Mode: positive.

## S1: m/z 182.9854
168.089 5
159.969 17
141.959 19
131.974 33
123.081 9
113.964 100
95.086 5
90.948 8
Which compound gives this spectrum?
Likely inorganic or metal-containing ion. A better scan would help confirm this. Confidence 0.78. RT 31 s.

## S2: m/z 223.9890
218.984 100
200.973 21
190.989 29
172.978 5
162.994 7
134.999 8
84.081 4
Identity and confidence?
Likely metal adduct ion. Confidence 0.58. RT 32 s.

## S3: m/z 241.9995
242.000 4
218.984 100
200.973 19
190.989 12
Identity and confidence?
Likely inorganic or metal-containing ion. Confidence 0.80. RT 33 s.

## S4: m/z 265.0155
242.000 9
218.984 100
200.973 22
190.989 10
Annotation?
Likely metal adduct ion. Confidence 0.66. RT 33 s.

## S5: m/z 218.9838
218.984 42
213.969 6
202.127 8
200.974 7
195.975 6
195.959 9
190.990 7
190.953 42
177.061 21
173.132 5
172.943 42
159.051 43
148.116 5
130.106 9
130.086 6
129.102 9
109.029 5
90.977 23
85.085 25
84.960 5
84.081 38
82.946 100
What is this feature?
Likely inorganic or metal-containing ion. A better scan would help confirm this. Confidence 0.78. RT 33 s.

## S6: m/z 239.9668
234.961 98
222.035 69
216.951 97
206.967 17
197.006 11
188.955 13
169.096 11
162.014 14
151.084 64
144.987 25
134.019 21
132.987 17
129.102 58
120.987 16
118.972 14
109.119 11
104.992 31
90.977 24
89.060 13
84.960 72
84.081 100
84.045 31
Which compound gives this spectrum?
Likely inorganic or metal-containing ion. A better scan would help confirm this. Confidence 0.78. RT 33 s.

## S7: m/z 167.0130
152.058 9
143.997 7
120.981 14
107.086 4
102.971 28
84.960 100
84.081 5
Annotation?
Likely inorganic or metal-containing ion. Confidence 0.80. RT 34 s.

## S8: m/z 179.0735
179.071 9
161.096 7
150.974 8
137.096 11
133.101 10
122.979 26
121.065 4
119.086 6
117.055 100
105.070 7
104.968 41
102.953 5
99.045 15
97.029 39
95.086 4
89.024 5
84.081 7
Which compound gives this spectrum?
Ion formula C7H15O3S+; adduct and structure open. A better scan would help confirm this. Confidence 0.94. RT 37 s.
Peak formulas, by exact mass: 89.024 C3H5O3+ (C4H10S lost); 95.086 C7H11+ (H4O3S lost); 97.029 C5H5O2+ (C2H10OS lost); 99.045 C5H7O2+ (C2H8OS lost); 117.055 C5H9O3+ (C2H6S lost)

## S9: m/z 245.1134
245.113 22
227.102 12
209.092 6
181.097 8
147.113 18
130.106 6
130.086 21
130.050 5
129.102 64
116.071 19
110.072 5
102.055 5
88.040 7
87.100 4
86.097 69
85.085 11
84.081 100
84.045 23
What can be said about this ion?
Tentatively Palythine, COC1=C(NCC(=O)O)CC(O)(CO)CC1=N (C10H16N2O5, [M+H]+). Class: Carboxylic acids and derivatives. A better scan would help confirm this. Confidence 0.64. RT 39 s.
Chance of each structure for C10H16N2O5 [M+H]+: Palythine, COC1=C(NCC(=O)O)CC(O)(CO)CC1=N (0.64); not listed (0.36)
Peak formulas, by exact mass: 84.045 C4H6NO+; 84.081 C5H10N+; 86.097 C5H12N+; 88.040 C3H6NO2+; 102.055 C4H8NO2+; 116.071 C5H10NO2+; 129.102 C6H13N2O+; 130.050 C5H8NO3+; 130.086 C6H12NO2+; 147.113 C6H15N2O2+ (C4H2O3 lost); 181.097 C9H13N2O2+ (CH2O2 + H2O lost); 209.092 C10H13N2O3+ (2 H2O lost); 227.102 C10H15N2O4+ (H2O lost); 245.113 C10H17N2O5+ precursor

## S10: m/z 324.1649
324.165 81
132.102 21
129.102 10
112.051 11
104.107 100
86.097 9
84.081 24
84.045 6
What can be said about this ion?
Tentatively NCCCCCOC1(C(=O)O)CC(O)C(O)C(C(O)CO)O1 (C13H25NO8, [M+H]+). Confidence 0.56. RT 46 s.
Chance of each structure for C13H25NO8 [M+H]+: NCCCCCOC1(C(=O)O)CC(O)C(O)C(C(O)CO)O1 (0.56); not listed (0.44)
Peak formulas, by exact mass: 84.045 C4H6NO+; 84.081 C5H10N+; 86.097 C5H12N+; 104.107 C5H14NO+; 132.102 C6H14NO2+; 324.165 C13H26NO8+ precursor

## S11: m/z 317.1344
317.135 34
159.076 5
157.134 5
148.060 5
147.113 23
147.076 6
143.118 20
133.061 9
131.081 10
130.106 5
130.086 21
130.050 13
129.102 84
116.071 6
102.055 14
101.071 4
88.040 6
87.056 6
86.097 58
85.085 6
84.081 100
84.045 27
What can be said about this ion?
C13H21N2O7+; most likely C13H20N2O7 as [M+H]+. No structure assigned. Class: Carboxylic acids and derivatives. A better scan would help confirm this. Confidence 0.83. RT 48 s.
Peak formulas, by exact mass: 84.045 C4H6NO+; 84.081 C5H10N+; 86.097 C5H12N+; 87.056 C3H7N2O+; 88.040 C3H6NO2+; 101.071 C4H9N2O+; 102.055 C4H8NO2+; 116.071 C5H10NO2+; 129.102 C6H13N2O+; 130.050 C5H8NO3+; 130.086 C6H12NO2+; 133.061 C4H9N2O3+; 143.118 C7H15N2O+; 147.076 C5H11N2O3+; 147.113 C6H15N2O2+; 148.060 C5H10NO4+; 157.134 C8H17N2O+; 159.076 C6H11N2O3+; 317.135 C13H21N2O7+ precursor

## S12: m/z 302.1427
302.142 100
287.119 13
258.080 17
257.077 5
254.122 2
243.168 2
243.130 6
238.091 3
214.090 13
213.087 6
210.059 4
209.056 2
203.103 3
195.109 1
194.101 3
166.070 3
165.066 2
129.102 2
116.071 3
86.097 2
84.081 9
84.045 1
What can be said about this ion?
Ion formula C13H21N2O6+; adduct and structure open. The selected precursor is its M+1 isotope peak. RT 56 s.

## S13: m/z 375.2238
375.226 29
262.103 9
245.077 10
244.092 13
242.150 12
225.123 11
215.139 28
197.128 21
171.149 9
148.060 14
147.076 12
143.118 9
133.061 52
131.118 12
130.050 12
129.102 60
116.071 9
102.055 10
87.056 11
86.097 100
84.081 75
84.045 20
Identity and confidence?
Tentative composition C16H31N4O6+. Confidence 0.58. RT 58 s.
Chance of each structure for C16H30N4O6 [M+H]+: Lys-Asp-Ile, CCC(C)C(NC(=O)C(CC(=O)O)NC(=O)C(N)CCCCN)C(=O)O (0.30); Lys-Ile-Asp, CCC(C)C(NC(=O)C(N)CCCCN)C(=O)NC(CC(=O)O)C(=O)O (0.05); not listed (0.65)
Peak formulas, by exact mass: 84.045 C4H6NO+; 84.081 C5H10N+; 86.097 C5H12N+; 87.056 C3H7N2O+; 102.055 C4H8NO2+; 116.071 C5H10NO2+; 129.102 C6H13N2O+; 130.050 C5H8NO3+; 131.118 C6H15N2O+; 133.061 C4H9N2O3+; 143.118 C7H15N2O+; 147.076 C5H11N2O3+; 148.060 C5H10NO4+; 171.149 C9H19N2O+; 197.128 C10H17N2O2+; 215.139 C10H19N2O3+; 225.123 C11H17N2O3+; 242.150 C11H20N3O3+; 244.092 C9H14N3O5+; 245.077 C9H13N2O6+; 262.103 C9H16N3O6+; 375.226 C16H31N4O6+ precursor

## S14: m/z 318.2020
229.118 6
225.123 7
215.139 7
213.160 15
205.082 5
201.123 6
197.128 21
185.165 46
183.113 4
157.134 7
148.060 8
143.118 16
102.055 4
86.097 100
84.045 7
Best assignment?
[M+H]+ of C14H27N3O5; a weak lead is Ile-Ser-Val, CCC(C)C(N)C(=O)NC(CO)C(=O)NC(C(=O)O)C(C)C or something close to it. Class: Polypeptides. Confidence 0.51. RT 84 s.
Peak formulas, by exact mass: 84.045 C4H6NO+; 86.097 C5H12N+; 102.055 C4H8NO2+; 143.118 C7H15N2O+; 148.060 C5H10NO4+; 157.134 C8H17N2O+; 183.113 C9H15N2O2+; 185.165 C10H21N2O+; 197.128 C10H17N2O2+; 201.123 C9H17N2O3+; 205.082 C7H13N2O5+; 213.160 C11H21N2O2+; 215.139 C10H19N2O3+; 225.123 C11H17N2O3+ (C3H11NO2 lost); 229.118 C10H17N2O4+ (C4H11NO lost)

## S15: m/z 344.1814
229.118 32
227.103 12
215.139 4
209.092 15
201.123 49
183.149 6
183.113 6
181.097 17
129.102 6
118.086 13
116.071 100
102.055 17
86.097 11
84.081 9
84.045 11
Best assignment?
[M+H]+ of C15H25N3O6; a weak lead is Val-Glu-Pro, CC(C)C(N)C(=O)NC(CCC(=O)O)C(=O)N1CCCC1C(=O)O or something close to it. Class: Carboxylic acids and derivatives. Confidence 0.61. RT 87 s.
Chance of each structure for C15H25N3O6 [M+H]+: Val-Glu-Pro, CC(C)C(N)C(=O)NC(CCC(=O)O)C(=O)N1CCCC1C(=O)O (0.61); Glu-Val-Pro, CC(C)C(NC(=O)C(N)CCC(=O)O)C(=O)N1CCCC1C(=O)O (0.07); not listed (0.32)
Peak formulas, by exact mass: 84.045 C4H6NO+; 84.081 C5H10N+; 86.097 C5H12N+; 102.055 C4H8NO2+; 116.071 C5H10NO2+; 118.086 C5H12NO2+; 129.102 C6H13N2O+; 181.097 C9H13N2O2+; 183.113 C9H15N2O2+; 183.149 C10H19N2O+; 201.123 C9H17N2O3+; 209.092 C10H13N2O3+; 215.139 C10H19N2O3+; 227.103 C10H15N2O4+; 229.118 C10H17N2O4+

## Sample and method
Source given for the study: environmental samples
MS platform: Q Exactive
This injection: method: positive mode; extract: PPL solid-phase extraction; setting: sea foam; material: seawater dissolved organic matter
Data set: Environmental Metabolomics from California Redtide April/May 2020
